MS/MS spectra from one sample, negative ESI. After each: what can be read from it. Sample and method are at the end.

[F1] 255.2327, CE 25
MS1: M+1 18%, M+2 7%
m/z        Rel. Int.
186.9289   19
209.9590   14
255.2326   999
Tentative composition C16H31O2-. This scan alone may not settle the call. RT = 6.9 min

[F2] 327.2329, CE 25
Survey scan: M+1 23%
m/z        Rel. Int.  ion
75.0079    60
229.1955   133        C17H25- (C5H6O2 lost)
283.2432   502        C21H31- (CO2 lost)
301.2356   120
327.2320   999        C22H31O2- (precursor)
Tentative composition C22H31O2-. Possibly formed in the source. (p = 0.87). RT = 6.9 min

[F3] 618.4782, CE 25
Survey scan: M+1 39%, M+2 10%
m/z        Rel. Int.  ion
323.8606   6
350.2373   18         C17H36NO4S-
364.2532   17         C18H38NO4S-
365.3719   6
406.2663   8
604.4517   6
618.4778   999        C34H68NO6S- (precursor)
Ion C34H68NO6S-, likely [M-H]- of C34H69NO6S; structure open. Class: Fatty Acyls. This scan alone may not settle the call. (p = 0.73). RT = 6.8 min.
Ranked candidates for C34H69NO6S [M-H]-: Sulfobacin A, CC(C)CCCCCCCCCCCC(O)CC(=O)NC(CS(=O)(=O)O)C(O)CCCCCCCCCCCC(C)C, p=35%; none of these, p=65%

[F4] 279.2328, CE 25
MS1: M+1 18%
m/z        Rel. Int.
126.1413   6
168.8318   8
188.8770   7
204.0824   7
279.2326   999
Tentative composition C18H31O2-. Possibly formed in the source. RT = 7.0 min

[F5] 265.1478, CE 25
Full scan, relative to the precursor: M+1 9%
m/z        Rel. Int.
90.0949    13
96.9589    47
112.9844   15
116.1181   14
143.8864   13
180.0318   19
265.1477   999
Reads as inorganic or metal-containing ion. This scan alone may not settle the call. (p = 0.78). RT = 6.9 min

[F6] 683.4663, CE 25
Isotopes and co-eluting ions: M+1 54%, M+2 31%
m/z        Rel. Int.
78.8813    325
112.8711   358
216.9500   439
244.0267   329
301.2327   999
Tentative composition C38H68O8P-. Another ion of the same compound would help confirm this. Much of the strong signal is not assigned to this ion. RT = 6.9 min

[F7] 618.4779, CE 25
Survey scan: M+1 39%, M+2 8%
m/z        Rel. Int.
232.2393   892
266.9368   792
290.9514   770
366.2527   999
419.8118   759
Tentative composition C34H68NO6S-. This scan alone may not settle the call. Much of the strong signal is not assigned to this ion. RT = 6.9 min

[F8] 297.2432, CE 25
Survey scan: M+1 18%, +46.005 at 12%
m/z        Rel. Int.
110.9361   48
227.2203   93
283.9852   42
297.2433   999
Tentative composition C18H33O3-. RT = 6.9 min

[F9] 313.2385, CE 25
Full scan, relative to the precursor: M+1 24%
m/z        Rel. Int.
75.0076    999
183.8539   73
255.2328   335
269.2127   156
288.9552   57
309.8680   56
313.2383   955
Ion C18H33O4-, likely [M-H]- of C18H34O4; structure open. RT = 6.8 min

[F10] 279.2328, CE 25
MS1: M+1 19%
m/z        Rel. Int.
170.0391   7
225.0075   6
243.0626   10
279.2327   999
Tentative composition C18H31O2-. RT = 6.9 min

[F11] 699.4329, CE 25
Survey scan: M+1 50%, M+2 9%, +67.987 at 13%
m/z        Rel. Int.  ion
255.2330   999        C16H31O2-
301.2093   549
379.7769   222
579.0094   186
Tentative composition C37H63O12-. (p = 0.88). RT = 6.9 min

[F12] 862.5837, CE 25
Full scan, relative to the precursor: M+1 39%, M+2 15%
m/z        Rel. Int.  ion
77.1040    37
168.0409   49
283.2640   439        C18H35O2-
293.2122   999        C18H29O3-
301.2298   145
307.2284   85         C19H31O3-
327.2381   39
508.3412   54         C25H51NO7P-
784.5539   185
802.5604   95         C43H81NO10P- (C2H4O2 lost)
A weak lead: PC 36:2;O2, C44H84NO10P, [M+HCOO]-. (p = 0.52). RT = 6.9 min

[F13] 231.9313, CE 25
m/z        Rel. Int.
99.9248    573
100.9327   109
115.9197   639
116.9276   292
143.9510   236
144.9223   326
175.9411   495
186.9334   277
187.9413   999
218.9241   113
Reads as inorganic or metal-containing ion. (p = 0.80). RT = 6.9 min

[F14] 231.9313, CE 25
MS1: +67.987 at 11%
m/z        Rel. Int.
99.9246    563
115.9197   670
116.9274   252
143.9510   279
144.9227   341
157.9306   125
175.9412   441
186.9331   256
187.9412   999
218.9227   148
Reads as inorganic or metal-containing ion. (p = 0.80). RT = 6.8 min

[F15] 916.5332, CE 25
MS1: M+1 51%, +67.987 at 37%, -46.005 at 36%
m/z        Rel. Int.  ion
112.9846   999        C2H2NaO4-
301.2286   69
Tentative composition C48H80NNaO12P-. Another ion of the same compound would help confirm this. (p = 0.59). RT = 7.0 min

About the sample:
Organism or sample type: Mus musculus
Mass spectrometer: Thermo Q Exactive Plus Orbitrap
Sample: method: negative mode, reversed phase C18; material: liver; treatment: 24 h fasting, no NAC; genotype: wild type; chromatography: Reversed phase; ACQUITY UPLC CSH C18 (100 x 2.1mm,1.7um)
Title: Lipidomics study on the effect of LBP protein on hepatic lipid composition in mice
